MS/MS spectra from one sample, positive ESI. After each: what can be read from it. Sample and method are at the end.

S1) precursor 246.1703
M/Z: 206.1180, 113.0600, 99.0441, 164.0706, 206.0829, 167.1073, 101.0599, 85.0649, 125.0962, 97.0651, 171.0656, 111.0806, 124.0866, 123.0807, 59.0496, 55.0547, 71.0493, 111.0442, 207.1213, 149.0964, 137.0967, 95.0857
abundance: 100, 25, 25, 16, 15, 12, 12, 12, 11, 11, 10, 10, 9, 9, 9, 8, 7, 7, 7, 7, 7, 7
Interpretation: C12H24NO4+; most likely C12H20O4 as [M+NH4]+. No structure assigned. Much of the strong signal is not assigned to this ion. It comes off at 163 s.

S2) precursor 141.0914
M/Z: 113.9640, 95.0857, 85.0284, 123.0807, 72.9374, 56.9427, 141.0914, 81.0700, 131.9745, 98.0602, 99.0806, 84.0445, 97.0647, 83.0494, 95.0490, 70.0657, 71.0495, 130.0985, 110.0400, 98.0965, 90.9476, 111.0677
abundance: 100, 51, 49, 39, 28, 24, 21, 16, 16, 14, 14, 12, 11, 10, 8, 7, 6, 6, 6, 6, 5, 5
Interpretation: C8H13O2+; most likely C8H12O2 as [M+H]+. No structure assigned. It comes off at 165 s.

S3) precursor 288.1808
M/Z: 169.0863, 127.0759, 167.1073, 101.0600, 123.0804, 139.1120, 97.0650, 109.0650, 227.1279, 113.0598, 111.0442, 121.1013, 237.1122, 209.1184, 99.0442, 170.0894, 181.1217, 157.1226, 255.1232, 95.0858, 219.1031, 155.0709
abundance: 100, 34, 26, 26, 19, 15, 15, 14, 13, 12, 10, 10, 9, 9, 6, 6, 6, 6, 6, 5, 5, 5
assignment: C9H13O3+, C7H11O2+, C10H15O2+, C5H9O2+, -, C9H15O+, C6H9O+, C7H9O+, C12H19O4+, C6H9O2+, C6H7O2+, C9H13+, -, C12H17O3+, C5H7O2+, -, -, C9H17O2+, -, C7H11+, -, C8H11O3+
Interpretation: C14H26NO5+; most likely C14H22O5 as [M+NH4]+. No structure assigned. (p = 0.76). It comes off at 165 s.

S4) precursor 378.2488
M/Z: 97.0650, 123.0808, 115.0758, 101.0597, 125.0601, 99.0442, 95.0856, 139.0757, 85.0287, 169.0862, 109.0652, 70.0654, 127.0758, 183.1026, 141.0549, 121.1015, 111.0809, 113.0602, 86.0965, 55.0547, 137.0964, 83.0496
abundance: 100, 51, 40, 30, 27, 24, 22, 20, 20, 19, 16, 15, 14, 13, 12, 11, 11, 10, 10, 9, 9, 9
assignment: C6H9O+, -, C6H11O2+, C5H9O2+, C7H9O2+, C5H7O2+, C7H11+, C8H11O2+, C4H5O2+, C9H13O3+, C7H9O+, -, C7H11O2+, C10H15O3+, C7H9O3+, C9H13+, C7H11O+, C6H9O2+, -, C4H7+, C9H13O+, C5H7O+
Interpretation: C18H36NO7+; most likely C18H32O7 as [M+NH4]+. No structure assigned. (p = 0.83). It comes off at 165 s.
Ranked candidates for C18H32O7 [M+NH4]+: CC1(C)OCC(C2OC(C)(C)OC2CC2OOC(C)(C)C(C)(C)O2)O1, p=0.05; CC1(C)OCC(C2OC(C)(C)OC2C2OC(C)(C)OC2CCCO)O1, p=0.05; other, p=0.90

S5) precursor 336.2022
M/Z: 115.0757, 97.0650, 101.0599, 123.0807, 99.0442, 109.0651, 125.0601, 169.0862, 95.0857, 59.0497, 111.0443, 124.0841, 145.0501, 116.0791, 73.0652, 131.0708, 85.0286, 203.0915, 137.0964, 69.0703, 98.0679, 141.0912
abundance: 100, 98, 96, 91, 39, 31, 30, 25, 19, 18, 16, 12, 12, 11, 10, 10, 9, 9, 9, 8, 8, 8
assignment: C6H11O2+, C6H9O+, C5H9O2+, -, C5H7O2+, C7H9O+, C7H9O2+, C9H13O3+, C7H11+, C3H7O+, C6H7O2+, -, C6H9O4+, -, C4H9O+, C6H11O3+, C4H5O2+, C9H15O5+, C9H13O+, C5H9+, -, C8H13O2+
Interpretation: C15H30NO7+; most likely C15H26O7 as [M+NH4]+. No structure assigned. (p = 0.89). It comes off at 173 s.

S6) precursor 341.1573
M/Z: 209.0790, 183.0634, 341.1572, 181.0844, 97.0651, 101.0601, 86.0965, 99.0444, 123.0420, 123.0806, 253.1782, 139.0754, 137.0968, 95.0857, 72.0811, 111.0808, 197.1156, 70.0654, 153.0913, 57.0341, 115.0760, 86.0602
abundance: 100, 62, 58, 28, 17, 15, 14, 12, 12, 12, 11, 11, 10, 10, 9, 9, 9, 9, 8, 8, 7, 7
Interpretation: Fragments with one fitting formula: 153.0913 C9H13O2+, 137.0968 C9H13O+, 115.0760 C6H11O2+, 111.0808 C7H11O+, 101.0601 C5H9O2+, 99.0444 C5H7O2+, 97.0651 C6H9O+, 95.0857 C7H11+, 86.0965 C5H12N+, 86.0602 C4H8NO+, 72.0811 C4H10N+, 70.0654 C4H8N+. It comes off at 173 s.

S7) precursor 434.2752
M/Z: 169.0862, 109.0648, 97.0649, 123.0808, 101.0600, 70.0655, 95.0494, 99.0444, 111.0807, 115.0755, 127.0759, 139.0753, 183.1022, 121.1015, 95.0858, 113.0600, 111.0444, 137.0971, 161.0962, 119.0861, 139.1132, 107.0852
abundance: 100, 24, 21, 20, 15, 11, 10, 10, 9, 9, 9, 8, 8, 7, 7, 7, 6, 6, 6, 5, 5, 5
assignment: C9H13O3+, C7H9O+, C6H9O+, -, C5H9O2+, -, C6H7O+, C5H7O2+, C7H11O+, C6H11O2+, C7H11O2+, C8H11O2+, C10H15O3+, C9H13+, C7H11+, C6H9O2+, C6H7O2+, C9H13O+, C11H13O+, C9H11+, -, C8H11+
Interpretation: C21H40NO8+; most likely C21H36O8 as [M+NH4]+. No structure assigned. (p = 0.86). It comes off at 173 s.

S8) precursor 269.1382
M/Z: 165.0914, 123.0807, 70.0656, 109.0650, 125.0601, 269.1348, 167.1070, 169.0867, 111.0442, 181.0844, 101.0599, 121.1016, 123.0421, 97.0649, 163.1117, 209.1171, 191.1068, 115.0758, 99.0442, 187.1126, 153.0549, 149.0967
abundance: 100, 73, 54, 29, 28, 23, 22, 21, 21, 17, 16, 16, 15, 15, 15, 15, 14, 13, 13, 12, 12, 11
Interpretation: Precursor loses C2H4O2 to 209.1171. Fragments with one fitting formula: 169.0867 C9H13O3+, 167.1070 C10H15O2+, 165.0914 C10H13O2+, 163.1117 C11H15O+, 153.0549 C8H9O3+, 149.0967 C10H13O+, 125.0601 C7H9O2+, 121.1016 C9H13+, 115.0758 C6H11O2+, 111.0442 C6H7O2+, 109.0650 C7H9O+, 101.0599 C5H9O2+, 99.0442 C5H7O2+, 97.0649 C6H9O+, 70.0656 C4H8N+. Commonly read as 70.0656 (proline immonium), though other structures fit. It comes off at 173 s.

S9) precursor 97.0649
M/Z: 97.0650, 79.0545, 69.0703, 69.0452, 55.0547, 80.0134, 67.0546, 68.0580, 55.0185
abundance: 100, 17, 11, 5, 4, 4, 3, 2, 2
assignment: precursor, C6H7+, C5H9+, -, C4H7+, -, C5H7+, -, C3H3O+
Interpretation: C6H9O+; most likely C6H8O as [M+H]+. No structure assigned. (p = 0.87). It comes off at 174 s.
Ranked candidates for C6H8O [M+H]+: 2-cyclohexen-1-one, O=C1C=CCCC1, p=0.13; 3-methyl-2-cyclopenten-1-one, CC1=CC(=O)CC1, p=0.11; CC1=CCCC1=O, p=0.06; other, p=0.70

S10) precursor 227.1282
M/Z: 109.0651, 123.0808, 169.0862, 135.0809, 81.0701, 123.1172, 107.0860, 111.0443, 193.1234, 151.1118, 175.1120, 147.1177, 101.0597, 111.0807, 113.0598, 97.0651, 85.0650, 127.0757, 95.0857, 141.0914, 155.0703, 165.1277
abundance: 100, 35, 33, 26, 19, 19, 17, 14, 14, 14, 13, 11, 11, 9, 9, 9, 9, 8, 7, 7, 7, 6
assignment: C7H9O+, -, C9H13O3+, C9H11O+, C6H9+, C9H15+, C8H11+, C6H7O2+, -, C10H15O+, -, C11H15+, C5H9O2+, C7H11O+, C6H9O2+, C6H9O+, C5H9O+, C7H11O2+, C7H11+, C8H13O2+, C8H11O3+, C11H17O+
Interpretation: C12H19O4+; most likely C12H18O4 as [M+H]+. No structure assigned. (p = 0.87). It comes off at 177 s.

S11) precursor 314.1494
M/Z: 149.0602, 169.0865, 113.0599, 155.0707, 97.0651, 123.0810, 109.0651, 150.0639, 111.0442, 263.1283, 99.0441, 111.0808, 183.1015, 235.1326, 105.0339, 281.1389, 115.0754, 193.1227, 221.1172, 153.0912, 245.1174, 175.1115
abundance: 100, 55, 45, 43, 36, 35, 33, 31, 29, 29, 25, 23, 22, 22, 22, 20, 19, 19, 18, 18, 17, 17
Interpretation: Fragments with one fitting formula: 169.0865 C9H13O3+, 155.0707 C8H11O3+, 115.0754 C6H11O2+, 113.0599 C6H9O2+, 111.0808 C7H11O+, 111.0442 C6H7O2+, 109.0651 C7H9O+, 99.0441 C5H7O2+, 97.0651 C6H9O+. It comes off at 179 s.

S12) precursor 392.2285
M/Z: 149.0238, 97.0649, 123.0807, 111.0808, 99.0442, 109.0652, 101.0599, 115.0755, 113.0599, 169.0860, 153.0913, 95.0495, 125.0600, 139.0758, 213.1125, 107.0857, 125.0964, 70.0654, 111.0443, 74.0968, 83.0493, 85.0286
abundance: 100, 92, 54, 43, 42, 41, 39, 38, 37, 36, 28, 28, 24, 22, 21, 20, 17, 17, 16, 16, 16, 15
assignment: C8H5O3+, C6H9O+, -, C7H11O+, C5H7O2+, C7H9O+, C5H9O2+, C6H11O2+, C6H9O2+, C9H13O3+, C9H13O2+, C6H7O+, C7H9O2+, C8H11O2+, C11H17O4+, C8H11+, C8H13O+, -, C6H7O2+, -, C5H7O+, C4H5O2+
Interpretation: C18H34NO8+; most likely C18H30O8 as [M+NH4]+. No structure assigned. (p = 0.89). It comes off at 180 s.

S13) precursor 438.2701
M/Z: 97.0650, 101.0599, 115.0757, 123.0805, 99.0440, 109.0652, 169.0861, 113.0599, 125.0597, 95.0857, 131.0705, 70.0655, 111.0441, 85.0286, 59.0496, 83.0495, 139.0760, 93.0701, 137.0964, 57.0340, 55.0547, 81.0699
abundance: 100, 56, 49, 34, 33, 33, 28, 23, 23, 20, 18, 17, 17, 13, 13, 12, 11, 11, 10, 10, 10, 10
assignment: C6H9O+, C5H9O2+, C6H11O2+, -, C5H7O2+, C7H9O+, C9H13O3+, C6H9O2+, C7H9O2+, C7H11+, C6H11O3+, -, C6H7O2+, C4H5O2+, C3H7O+, C5H7O+, C8H11O2+, C7H9+, C9H13O+, C3H5O+, C4H7+, C6H9+
Interpretation: C20H40NO9+; most likely C20H36O9 as [M+NH4]+. No structure assigned. (p = 0.78). It comes off at 182 s.

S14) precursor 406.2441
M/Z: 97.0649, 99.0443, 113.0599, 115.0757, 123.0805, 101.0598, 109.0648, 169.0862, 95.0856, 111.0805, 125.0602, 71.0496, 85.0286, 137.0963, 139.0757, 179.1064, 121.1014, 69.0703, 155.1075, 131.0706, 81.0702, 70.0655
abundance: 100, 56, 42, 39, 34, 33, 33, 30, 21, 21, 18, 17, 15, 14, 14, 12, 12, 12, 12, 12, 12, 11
assignment: C6H9O+, C5H7O2+, C6H9O2+, C6H11O2+, -, C5H9O2+, C7H9O+, C9H13O3+, C7H11+, C7H11O+, C7H9O2+, C4H7O+, C4H5O2+, C9H13O+, C8H11O2+, C11H15O2+, C9H13+, C5H9+, C9H15O2+, C6H11O3+, C6H9+, -
Interpretation: C19H36NO8+; most likely C19H32O8 as [M+NH4]+. No structure assigned. (p = 0.88). It comes off at 182 s.

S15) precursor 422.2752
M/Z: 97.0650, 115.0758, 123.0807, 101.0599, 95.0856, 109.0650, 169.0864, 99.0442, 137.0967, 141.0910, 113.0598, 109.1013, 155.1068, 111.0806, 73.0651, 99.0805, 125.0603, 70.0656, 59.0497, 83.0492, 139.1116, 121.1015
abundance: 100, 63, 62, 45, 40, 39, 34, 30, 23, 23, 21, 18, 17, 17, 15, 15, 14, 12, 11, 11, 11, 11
assignment: C6H9O+, C6H11O2+, -, C5H9O2+, C7H11+, C7H9O+, C9H13O3+, C5H7O2+, C9H13O+, C8H13O2+, C6H9O2+, C8H13+, C9H15O2+, C7H11O+, C4H9O+, C6H11O+, C7H9O2+, -, C3H7O+, C5H7O+, C9H15O+, C9H13+
Interpretation: C20H40NO8+; most likely C20H36O8 as [M+NH4]+. No structure assigned. (p = 0.76). It comes off at 185 s.

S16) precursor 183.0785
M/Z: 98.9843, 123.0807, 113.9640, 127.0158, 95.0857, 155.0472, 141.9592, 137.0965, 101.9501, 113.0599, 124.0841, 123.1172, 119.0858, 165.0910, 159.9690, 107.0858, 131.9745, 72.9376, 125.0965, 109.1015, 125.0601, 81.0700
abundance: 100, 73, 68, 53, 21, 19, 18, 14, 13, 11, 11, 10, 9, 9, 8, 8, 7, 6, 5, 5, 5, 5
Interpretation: [M+H]+ of C6H15O4P; a weak lead is Triethyl phosphate, CCOP(=O)(OCC)OCC or something close to it. Much of the strong signal is not assigned to this ion. It comes off at 186 s.

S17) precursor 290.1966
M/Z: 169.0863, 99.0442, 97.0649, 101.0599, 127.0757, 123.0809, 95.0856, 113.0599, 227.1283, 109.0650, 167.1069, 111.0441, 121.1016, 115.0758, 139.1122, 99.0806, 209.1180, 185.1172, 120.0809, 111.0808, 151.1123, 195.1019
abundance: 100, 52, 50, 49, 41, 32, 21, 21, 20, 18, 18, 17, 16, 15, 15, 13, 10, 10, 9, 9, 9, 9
assignment: -, C5H7O2+, C6H9O+, C5H9O2+, C7H11O2+, -, C7H11+, C6H9O2+, C12H19O4+, C7H9O+, -, C6H7O2+, C9H13+, C6H11O2+, C9H15O+, C6H11O+, C12H17O3+, C10H17O3+, -, C7H11O+, C10H15O+, C11H15O3+
Interpretation: C14H28NO5+; most likely C14H24O5 as [M+NH4]+. No structure assigned. (p = 0.89). It comes off at 187 s.

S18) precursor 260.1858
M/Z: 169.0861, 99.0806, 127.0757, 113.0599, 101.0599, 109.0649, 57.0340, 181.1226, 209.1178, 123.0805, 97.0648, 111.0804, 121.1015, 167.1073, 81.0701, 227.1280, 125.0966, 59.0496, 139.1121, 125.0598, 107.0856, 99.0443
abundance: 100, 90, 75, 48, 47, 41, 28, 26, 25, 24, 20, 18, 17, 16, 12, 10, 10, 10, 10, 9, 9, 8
assignment: -, C6H11O+, C7H11O2+, C6H9O2+, C5H9O2+, C7H9O+, C3H5O+, C11H17O2+, -, -, C6H9O+, C7H11O+, C9H13+, C10H15O2+, C6H9+, -, C8H13O+, C3H7O+, C9H15O+, C7H9O2+, C8H11+, C5H7O2+
Interpretation: C13H26NO4+; most likely C13H22O4 as [M+NH4]+. No structure assigned. (p = 0.94). It comes off at 188 s.

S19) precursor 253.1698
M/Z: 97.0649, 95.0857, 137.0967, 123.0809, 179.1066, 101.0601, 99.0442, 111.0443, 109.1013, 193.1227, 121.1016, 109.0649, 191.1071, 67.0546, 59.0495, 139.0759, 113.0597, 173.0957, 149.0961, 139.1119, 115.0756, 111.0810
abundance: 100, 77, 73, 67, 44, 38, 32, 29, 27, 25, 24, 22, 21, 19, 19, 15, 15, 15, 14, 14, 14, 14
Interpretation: Fragments with one fitting formula: 121.1016 C9H13+, 95.0857 C7H11+, 67.0546 C5H7+, 59.0495 C3H7O+. It comes off at 189 s.

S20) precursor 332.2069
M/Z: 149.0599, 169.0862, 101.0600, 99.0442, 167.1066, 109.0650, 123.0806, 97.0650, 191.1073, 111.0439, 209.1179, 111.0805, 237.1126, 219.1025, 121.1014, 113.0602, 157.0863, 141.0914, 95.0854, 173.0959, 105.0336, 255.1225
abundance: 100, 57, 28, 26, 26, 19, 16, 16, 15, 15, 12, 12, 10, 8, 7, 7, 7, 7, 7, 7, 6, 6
assignment: C9H9O2+, C9H13O3+, C5H9O2+, C5H7O2+, C10H15O2+, C7H9O+, -, C6H9O+, -, C6H7O2+, -, C7H11O+, C13H17O4+, C13H15O3+, C9H13+, C6H9O2+, C8H13O3+, C8H13O2+, C7H11+, C12H13O+, C7H5O+, C13H19O5+
Interpretation: C16H30NO6+; most likely C16H26O6 as [M+NH4]+. No structure assigned. This scan alone may not settle the call. (p = 0.82). It comes off at 190 s.

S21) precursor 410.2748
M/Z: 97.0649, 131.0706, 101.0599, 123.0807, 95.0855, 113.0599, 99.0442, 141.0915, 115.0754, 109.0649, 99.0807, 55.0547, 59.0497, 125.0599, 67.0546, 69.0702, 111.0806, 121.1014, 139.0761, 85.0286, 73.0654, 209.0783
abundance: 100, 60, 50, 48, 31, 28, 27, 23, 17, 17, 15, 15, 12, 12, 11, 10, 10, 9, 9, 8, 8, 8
assignment: C6H9O+, C6H11O3+, C5H9O2+, -, C7H11+, C6H9O2+, C5H7O2+, C8H13O2+, C6H11O2+, C7H9O+, C6H11O+, C4H7+, C3H7O+, C7H9O2+, C5H7+, C5H9+, C7H11O+, C9H13+, C8H11O2+, C4H5O2+, C4H9O+, -
Interpretation: C19H40NO8+; most likely C19H36O8 as [M+NH4]+. No structure assigned. (p = 0.81). It comes off at 192 s.

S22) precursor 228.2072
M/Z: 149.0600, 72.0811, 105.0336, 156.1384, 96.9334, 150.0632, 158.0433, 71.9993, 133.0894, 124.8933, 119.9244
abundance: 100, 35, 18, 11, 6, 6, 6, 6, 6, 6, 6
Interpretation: Tentative composition C12H26N3O+. This scan alone may not settle the call. Much of the strong signal is not assigned to this ion. It comes off at 193 s.

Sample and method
Sample origin: Homo sapiens
MS platform: Q Exactive
Preparation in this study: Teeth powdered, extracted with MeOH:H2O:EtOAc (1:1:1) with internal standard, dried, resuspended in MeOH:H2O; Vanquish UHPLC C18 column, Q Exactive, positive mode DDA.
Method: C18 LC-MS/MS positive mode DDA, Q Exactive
Material: tooth crown (enamel and dentin)
Treatment: peroxymonosulfate bleaching
Title: phase 3 300 human teeth samples
